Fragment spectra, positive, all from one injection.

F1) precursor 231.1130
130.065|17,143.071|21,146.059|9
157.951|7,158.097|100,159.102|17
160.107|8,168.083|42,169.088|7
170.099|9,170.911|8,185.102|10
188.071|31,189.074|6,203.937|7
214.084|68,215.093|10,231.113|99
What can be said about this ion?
The ion is C13H15N2O2+. This scan alone may not settle the call. Observed at 2.1 min.

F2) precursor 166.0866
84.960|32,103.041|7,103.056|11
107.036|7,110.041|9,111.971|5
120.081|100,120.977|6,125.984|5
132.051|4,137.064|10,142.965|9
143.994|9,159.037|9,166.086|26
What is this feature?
Tentatively Phenylalanine, NC(Cc1ccccc1)C(=O)O (C9H11NO2, [M+H]+). This scan alone may not settle the call. Confidence 0.66. Observed at 0.6 min.
Candidates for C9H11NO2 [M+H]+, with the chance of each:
- Phenylalanine, NC(Cc1ccccc1)C(=O)O 0.66
- none of these 0.34
Assigned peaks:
- 120.081: C8H10N+ (CH2O2 lost)
- 166.086: C9H12NO2+ (precursor)

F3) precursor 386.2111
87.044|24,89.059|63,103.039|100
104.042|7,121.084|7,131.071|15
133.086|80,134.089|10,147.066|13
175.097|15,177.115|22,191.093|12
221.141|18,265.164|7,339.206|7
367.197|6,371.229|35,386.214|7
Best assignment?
Likely magnesium adduct ion: MgC13H34N2O9+. Confidence 0.74. Observed at 2.5 min.

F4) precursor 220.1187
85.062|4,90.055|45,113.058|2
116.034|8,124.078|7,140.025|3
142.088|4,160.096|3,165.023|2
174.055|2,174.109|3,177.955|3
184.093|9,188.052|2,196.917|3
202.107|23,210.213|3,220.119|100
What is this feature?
[M+H]+ of C9H17NO5, probably pantothenic acid, CC(C)(CO)C(O)C(=O)NCCC(=O)O. Likely class: Organooxygen compounds. This scan alone may not settle the call. Confidence 0.87. Observed at 0.7 min.
Candidates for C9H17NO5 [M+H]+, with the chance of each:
- pantothenic acid, CC(C)(CO)C(O)C(=O)NCCC(=O)O 0.87
- none of these 0.13
Assigned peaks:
- 90.055: C3H8NO2+ (C6H10O3 lost)
- 116.034: C4H6NO3+ from *C(=O)NCCC(=O)O
- 160.096: C7H14NO3+ from *CNC(=O)C(O)C(C)(C)CO
- 202.107: C9H16NO4+ (H2O lost)
- 220.119: C9H18NO5+ (precursor)

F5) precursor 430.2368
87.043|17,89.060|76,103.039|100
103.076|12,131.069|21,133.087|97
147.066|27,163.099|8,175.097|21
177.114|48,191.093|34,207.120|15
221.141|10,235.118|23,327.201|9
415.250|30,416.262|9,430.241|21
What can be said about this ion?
Low-mass fragments fit 103.076 C5H11O2+, 103.039 C4H7O3+, 89.060 C4H9O2+, 87.043 C4H7O2+. Observed at 2.6 min.

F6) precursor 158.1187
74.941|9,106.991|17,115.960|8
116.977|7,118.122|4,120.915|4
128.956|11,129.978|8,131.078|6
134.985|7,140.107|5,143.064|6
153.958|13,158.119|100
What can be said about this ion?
Precursor loses H2O to 140.107. Low-mass fragments fit 140.107 C8H14NO+. Observed at 2.1 min.

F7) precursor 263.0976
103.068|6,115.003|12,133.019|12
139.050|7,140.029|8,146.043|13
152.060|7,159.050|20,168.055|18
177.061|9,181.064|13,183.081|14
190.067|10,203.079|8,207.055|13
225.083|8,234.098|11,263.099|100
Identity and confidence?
Unassigned. Observed at 2.7 min.

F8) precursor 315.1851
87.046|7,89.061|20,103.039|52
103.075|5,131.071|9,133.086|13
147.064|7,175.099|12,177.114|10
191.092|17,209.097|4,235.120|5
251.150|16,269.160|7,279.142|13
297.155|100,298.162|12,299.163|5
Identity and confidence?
Likely magnesium adduct ion: MgC15H31O3S+. Confidence 0.50. Observed at 2.0 min.

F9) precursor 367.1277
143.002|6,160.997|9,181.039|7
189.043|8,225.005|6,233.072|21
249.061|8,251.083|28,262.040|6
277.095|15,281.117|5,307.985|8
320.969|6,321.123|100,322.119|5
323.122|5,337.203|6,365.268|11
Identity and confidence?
C20H19N2O5+; most likely C20H18N2O5 as [M+H]+. No structure assigned. This scan alone may not settle the call. Confidence 0.72. Observed at 2.0 min.
Assigned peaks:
- 281.117: C18H17O3+ (C2H2N2O2 lost)
- 321.123: C19H17N2O3+ (CH2O2 lost)

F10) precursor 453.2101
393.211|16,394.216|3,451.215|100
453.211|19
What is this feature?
The ion is C18H38KO10+. This ion alone may not settle the call. Some main peaks are unassigned, so the spectrum may be mixed. Observed at 2.5 min.

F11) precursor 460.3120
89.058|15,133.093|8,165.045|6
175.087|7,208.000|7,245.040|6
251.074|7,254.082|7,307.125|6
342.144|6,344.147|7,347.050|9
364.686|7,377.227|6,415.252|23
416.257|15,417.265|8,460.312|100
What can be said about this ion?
Tentative composition C20H46NO10+. This scan alone may not settle the call. Observed at 2.5 min.

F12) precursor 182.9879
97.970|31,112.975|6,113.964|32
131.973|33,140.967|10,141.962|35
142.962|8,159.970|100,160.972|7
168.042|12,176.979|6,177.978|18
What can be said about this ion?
Likely inorganic or metal-containing ion. Confidence 0.80. Observed at 0.9 min.

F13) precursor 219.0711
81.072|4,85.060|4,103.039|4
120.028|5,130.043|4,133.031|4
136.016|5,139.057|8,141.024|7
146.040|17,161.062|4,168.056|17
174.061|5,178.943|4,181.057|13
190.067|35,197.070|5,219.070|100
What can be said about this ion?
Precursor loses C6H6 to 141.024. Observed at 2.5 min.

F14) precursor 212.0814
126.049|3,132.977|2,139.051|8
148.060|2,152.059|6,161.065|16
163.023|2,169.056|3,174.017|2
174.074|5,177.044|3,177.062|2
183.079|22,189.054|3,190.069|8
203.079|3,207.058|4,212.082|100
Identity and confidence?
Precursor loses H2O + NH3 to 177.044, C2H4O2 to 152.059. Observed at 2.4 min.

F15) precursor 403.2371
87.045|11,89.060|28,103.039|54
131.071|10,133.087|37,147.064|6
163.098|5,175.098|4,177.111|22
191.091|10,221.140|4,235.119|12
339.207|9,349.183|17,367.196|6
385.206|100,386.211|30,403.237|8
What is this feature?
Likely magnesium adduct ion: MgC14H36N4O6Na+. Confidence 0.73. Observed at 2.4 min.

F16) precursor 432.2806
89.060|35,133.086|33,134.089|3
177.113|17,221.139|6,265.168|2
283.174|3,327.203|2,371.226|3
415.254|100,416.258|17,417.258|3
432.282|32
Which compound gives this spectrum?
[M+NH4]+ of C18H38O10, probably Nonaethylene glycol, OCCOCCOCCOCCOCCOCCOCCOCCOCCO. Likely class: Organooxygen compounds. Confidence 0.87. Observed at 2.5 min.
Candidates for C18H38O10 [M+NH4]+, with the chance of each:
- Nonaethylene glycol, OCCOCCOCCOCCOCCOCCOCCOCCOCCO 0.87
- none of these 0.13
Assigned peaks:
- 89.060: C4H9O2+ from *CCOCCO
- 133.086: C6H13O3+ from *CCOCCOCCO
- 177.113: C8H17O4+ from *CCOCCOCCOCCO
- 221.139: C10H21O5+ from *CCOCCOCCOCCOCCO
- 415.254: C18H39O10+ (NH3 lost)
- 432.282: C18H42NO10+ (precursor)

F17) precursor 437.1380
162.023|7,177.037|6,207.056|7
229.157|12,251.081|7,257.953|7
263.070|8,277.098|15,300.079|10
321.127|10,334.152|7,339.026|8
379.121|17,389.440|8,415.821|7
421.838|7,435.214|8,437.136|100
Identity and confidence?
Tentative formulas, best first: C20H25N2O7S+ (68% of fragment height). Observed at 2.5 min.

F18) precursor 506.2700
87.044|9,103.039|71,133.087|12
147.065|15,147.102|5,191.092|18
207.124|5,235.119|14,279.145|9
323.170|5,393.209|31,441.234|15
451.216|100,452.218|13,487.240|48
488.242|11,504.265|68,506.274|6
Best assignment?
Low-mass fragments fit 103.039 C4H7O3+, 87.044 C4H7O2+. Observed at 2.7 min.

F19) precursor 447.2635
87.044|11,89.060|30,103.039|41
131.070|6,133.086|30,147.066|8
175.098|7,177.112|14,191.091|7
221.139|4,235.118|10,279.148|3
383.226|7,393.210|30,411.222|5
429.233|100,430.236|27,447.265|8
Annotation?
Low-mass fragments fit 103.039 C4H7O3+, 89.060 C4H9O2+, 87.044 C4H7O2+. Observed at 2.6 min.

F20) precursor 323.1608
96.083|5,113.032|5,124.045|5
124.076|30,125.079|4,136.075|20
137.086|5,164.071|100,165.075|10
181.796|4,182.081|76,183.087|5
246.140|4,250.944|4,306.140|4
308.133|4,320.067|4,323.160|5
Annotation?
Tentative composition C16H23N2O5+. Confidence 0.51. Observed at 2.7 min.
Assigned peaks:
- 124.076: C7H10NO+ (C9H13NO4 lost)
- 136.075: C8H10NO+ (C8H13NO4 lost)
- 164.071: C9H10NO2+ (C7H13NO3 lost)
- 182.081: C9H12NO3+ (C7H11NO2 lost)
- 323.160: C16H23N2O5+ (precursor)

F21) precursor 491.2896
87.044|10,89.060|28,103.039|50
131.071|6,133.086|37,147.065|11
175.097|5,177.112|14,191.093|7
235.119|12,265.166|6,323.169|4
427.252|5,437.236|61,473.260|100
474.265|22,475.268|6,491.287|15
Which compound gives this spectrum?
Tentative composition C28H44O5P+. The call may need more than this one scan. Observed at 2.7 min.

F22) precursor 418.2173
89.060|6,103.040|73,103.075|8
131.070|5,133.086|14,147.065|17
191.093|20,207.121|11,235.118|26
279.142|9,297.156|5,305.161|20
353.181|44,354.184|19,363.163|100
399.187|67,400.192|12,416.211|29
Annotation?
Low-mass fragments fit 133.086 C6H13O3+, 131.070 C6H11O3+, 103.040 C4H7O3+, 89.060 C4H9O2+. Observed at 2.5 min.

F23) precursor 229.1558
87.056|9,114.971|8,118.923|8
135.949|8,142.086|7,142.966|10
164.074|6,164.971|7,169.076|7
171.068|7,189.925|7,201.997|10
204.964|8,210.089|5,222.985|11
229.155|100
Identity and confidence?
Tentative composition C11H21N2O3+. This scan alone may not settle the call. Observed at 0.5 min.

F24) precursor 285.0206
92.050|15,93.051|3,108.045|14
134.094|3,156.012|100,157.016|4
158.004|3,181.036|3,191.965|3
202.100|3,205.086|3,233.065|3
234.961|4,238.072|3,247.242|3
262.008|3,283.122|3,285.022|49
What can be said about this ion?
Likely Sulfachloropyridazine, Nc1ccc(S(=O)(=O)Nc2ccc(Cl)nn2)cc1 or a close isomer (C10H9ClN4O2S, [M+H]+). Likely class: Benzene and substituted derivatives. This scan alone may not settle the call. Confidence 0.80. Observed at 2.7 min.
Candidates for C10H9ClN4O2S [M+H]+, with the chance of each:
- Sulfaclozine, Nc1ccc(S(=O)(=O)Nc2cncc(Cl)n2)cc1 0.30
- Sulfachloropyridazine, Nc1ccc(S(=O)(=O)Nc2ccc(Cl)nn2)cc1 0.23
- sulfachlorpyrazine, Nc1ccc(S(=O)(=O)Nc2cnc(Cl)cn2)cc1 0.03
- none of these 0.44
Assigned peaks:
- 92.050: C6H6N+ (C4H4ClN3O2S lost)
- 108.045: C6H6NO+ (C4H4ClN3OS lost)
- 156.012: C6H6NO2S+ (C4H4ClN3 lost)
- 285.022: C10H10ClN4O2S+ (precursor)

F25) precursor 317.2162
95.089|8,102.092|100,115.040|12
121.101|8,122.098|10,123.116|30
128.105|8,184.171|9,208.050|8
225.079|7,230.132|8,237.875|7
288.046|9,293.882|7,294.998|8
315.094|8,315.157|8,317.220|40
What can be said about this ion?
Low-mass fragments fit 115.040 C5H7O3+, 102.092 C5H12NO+. Observed at 2.2 min.

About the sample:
Organism or sample type: Homo sapiens
Instrument: maXis
Study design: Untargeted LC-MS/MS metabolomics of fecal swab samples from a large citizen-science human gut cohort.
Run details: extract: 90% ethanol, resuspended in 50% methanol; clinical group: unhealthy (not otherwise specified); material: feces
Data set: AmericanGut3K dataset
Accession: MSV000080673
